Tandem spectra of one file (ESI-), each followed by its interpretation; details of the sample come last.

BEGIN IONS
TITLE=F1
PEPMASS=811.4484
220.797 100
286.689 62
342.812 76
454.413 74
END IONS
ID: Best ion formula, uncertain: C42H67O15-. A better scan would help confirm this. Some main peaks are unassigned, so the spectrum may be mixed.

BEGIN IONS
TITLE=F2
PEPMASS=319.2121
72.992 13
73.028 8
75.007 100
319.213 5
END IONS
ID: C16H31O6-; most likely C16H32O6 as [M-H]-. No structure assigned.

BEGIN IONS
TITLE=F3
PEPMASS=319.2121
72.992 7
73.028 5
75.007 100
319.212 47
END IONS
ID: C16H31O6-; most likely C16H32O6 as [M-H]-. No structure assigned.

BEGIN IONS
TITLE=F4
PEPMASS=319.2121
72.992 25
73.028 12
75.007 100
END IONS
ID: C16H31O6-; most likely C16H32O6 as [M-H]-. No structure assigned.

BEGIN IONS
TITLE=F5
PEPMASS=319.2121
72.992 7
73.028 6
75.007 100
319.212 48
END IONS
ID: C16H31O6-; most likely C16H32O6 as [M-H]-. No structure assigned.

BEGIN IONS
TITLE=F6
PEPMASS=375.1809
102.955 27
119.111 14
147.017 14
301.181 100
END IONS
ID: Best ion formula, uncertain: C21H27O6-. A better scan would help confirm this.
Peaks:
  301.181 C19H25O3- (loss of C2H2O3)

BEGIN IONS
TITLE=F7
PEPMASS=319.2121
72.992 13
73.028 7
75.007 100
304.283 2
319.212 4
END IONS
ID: C16H31O6-; most likely C16H32O6 as [M-H]-. No structure assigned.

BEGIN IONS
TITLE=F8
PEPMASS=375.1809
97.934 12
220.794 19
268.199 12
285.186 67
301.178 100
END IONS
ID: Ion formula C21H27O6-; adduct and structure open.

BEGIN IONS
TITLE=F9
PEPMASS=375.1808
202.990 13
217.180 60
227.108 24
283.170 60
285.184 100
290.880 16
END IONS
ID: Best ion formula, uncertain: C21H27O6-.

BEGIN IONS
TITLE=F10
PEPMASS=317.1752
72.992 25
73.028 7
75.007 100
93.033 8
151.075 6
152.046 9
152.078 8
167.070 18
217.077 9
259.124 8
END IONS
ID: C19H25O4-; most likely C19H26O4 as [M-H]-. No structure assigned.

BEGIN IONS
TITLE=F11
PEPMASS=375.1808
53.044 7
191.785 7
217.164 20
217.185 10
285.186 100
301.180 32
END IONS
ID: Tentatively Carnosol, CC(C)c1cc2c(c(O)c1O)C13CCCC(C)(C)C1CC2OC3=O or a related isomer (C20H26O4, [M+HCOO]-).
Candidates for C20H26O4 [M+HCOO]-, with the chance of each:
  26% Carnosol, CC(C)c1cc2c(c(O)c1O)C13CCCC(C)(C)C1CC2OC3=O
  11% Jolkinolide B, CC1=C2C3OC34CCC3C(C)(C)CCCC3(C)C4C3OC23OC1=O
  63% none of these
Peaks:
  285.186 C19H25O2- (loss of C2H2O4)
  301.180 C19H25O3- (loss of C2H2O3)

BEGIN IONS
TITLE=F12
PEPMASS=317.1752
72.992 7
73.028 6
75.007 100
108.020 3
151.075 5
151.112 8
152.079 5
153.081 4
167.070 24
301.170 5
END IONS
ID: C19H25O4-; most likely C19H26O4 as [M-H]-. No structure assigned.

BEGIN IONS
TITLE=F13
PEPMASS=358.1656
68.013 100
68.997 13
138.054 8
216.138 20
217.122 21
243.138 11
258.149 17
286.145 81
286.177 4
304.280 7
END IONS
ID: C20H24NO5-; most likely C20H25NO5 as [M-H]-. No structure assigned.

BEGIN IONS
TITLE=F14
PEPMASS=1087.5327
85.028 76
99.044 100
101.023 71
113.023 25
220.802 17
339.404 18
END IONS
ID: Ion formula C53H83O23-; adduct and structure open.

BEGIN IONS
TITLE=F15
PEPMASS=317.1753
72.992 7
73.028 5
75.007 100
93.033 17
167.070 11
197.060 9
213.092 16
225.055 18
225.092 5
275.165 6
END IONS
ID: C19H25O4-; most likely C19H26O4 as [M-H]-. No structure assigned.

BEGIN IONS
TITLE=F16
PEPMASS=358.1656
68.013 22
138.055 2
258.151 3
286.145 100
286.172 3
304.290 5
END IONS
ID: Best ion formula, uncertain: C20H24NO5-.
Peaks:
  286.145 C17H20NO3- (loss of C3H4O2)

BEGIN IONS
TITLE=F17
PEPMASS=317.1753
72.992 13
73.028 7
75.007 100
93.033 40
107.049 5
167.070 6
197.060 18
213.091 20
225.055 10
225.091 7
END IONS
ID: C19H25O4-; most likely C19H26O4 as [M-H]-. No structure assigned.

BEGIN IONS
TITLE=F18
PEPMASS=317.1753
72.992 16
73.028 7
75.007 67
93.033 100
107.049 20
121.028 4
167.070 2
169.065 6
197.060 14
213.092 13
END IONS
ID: C19H25O4-; most likely C19H26O4 as [M-H]-. No structure assigned.

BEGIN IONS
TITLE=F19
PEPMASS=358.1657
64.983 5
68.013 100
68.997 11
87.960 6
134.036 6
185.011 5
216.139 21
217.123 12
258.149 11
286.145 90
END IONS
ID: C20H24NO5-; most likely C20H25NO5 as [M-H]-. No structure assigned.
Candidates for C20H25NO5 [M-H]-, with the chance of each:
  11% CC(Nc1cc(C2C(C)C=CC3CCCCC32)oc(=O)c1C=O)C(=O)O
  5% CC(O)C(=O)Nc1cc(C2C(C)C=CC3CCCCC32)oc(=O)c1C=O (in silico)
  84% none of these
Peaks:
  216.139 C14H18NO- (loss of C6H6O4)
  217.123 C14H17O2- (loss of C6H7NO3)
  258.149 C16H20NO2- (loss of C4H4O3)
  286.145 C17H20NO3- (loss of C3H4O2)

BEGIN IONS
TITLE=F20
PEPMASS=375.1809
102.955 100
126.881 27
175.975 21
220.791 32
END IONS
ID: Ion formula C21H27O6-; adduct and structure open. A better scan would help confirm this. Some main peaks are unassigned, so the spectrum may be mixed.

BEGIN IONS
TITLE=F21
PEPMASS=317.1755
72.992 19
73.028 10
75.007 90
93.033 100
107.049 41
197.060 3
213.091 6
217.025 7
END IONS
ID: C19H25O4-; most likely C19H26O4 as [M-H]-. No structure assigned.

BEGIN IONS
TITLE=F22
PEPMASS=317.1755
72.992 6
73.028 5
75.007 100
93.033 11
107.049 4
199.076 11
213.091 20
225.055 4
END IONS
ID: C19H25O4-; most likely C19H26O4 as [M-H]-. No structure assigned.

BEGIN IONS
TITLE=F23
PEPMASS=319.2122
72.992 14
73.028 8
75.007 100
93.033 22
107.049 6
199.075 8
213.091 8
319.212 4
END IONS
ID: C16H31O6-; most likely C16H32O6 as [M-H]-. No structure assigned.

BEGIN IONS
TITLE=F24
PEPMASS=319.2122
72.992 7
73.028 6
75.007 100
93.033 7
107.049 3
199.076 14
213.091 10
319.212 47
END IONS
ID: C16H31O6-; most likely C16H32O6 as [M-H]-. No structure assigned.

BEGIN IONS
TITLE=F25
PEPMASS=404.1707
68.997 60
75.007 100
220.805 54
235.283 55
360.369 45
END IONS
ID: Ion formula C21H26NO7-; adduct and structure open. Another ion of the same compound would help confirm this.

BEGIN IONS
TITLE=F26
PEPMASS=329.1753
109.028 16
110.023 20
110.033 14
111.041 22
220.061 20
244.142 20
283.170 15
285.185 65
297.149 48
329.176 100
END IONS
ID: Ion formula C20H25O4-; adduct and structure open.

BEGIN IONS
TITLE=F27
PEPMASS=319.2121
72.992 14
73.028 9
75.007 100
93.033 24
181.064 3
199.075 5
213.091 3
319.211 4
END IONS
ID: C16H31O6-; most likely C16H32O6 as [M-H]-. No structure assigned.

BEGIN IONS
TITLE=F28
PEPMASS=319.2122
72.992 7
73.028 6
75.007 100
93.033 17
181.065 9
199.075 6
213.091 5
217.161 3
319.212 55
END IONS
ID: C16H31O6-; most likely C16H32O6 as [M-H]-. No structure assigned.

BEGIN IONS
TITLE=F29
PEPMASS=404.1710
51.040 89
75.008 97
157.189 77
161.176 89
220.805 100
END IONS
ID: Ion formula C21H26NO7-; adduct and structure open. Another ion of the same compound would help confirm this. Some main peaks are unassigned, so the spectrum may be mixed.

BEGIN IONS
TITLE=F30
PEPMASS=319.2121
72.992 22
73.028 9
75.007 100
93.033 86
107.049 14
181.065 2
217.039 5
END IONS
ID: C16H31O6-; most likely C16H32O6 as [M-H]-. No structure assigned.

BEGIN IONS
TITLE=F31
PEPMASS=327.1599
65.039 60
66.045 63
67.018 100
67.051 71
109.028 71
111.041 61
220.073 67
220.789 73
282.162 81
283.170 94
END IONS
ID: Best ion formula, uncertain: C20H23O4-. Some main peaks are unassigned, so the spectrum may be mixed.

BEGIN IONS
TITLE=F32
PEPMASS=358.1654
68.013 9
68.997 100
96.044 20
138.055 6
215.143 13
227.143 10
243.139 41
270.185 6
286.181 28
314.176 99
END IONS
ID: Ion formula C20H24NO5-; adduct and structure open. Class: Carboxylic acids and derivatives.
Peaks:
  215.143 C15H19O- (loss of C5H5NO4)
  227.143 C16H19O- (loss of C4H5NO4)
  243.139 C16H19O2- (loss of C4H5NO3)
  286.181 C18H24NO2- (loss of C2O3)
  314.176 C19H24NO3- (loss of CO2)

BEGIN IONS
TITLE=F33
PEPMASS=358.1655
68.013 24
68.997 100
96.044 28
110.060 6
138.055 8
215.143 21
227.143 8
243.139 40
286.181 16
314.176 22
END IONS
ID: Ion formula C20H24NO5-; adduct and structure open.

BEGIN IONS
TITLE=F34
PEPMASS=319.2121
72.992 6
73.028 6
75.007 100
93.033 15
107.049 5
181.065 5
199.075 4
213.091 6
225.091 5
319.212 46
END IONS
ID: C16H31O6-; most likely C16H32O6 as [M-H]-. No structure assigned.
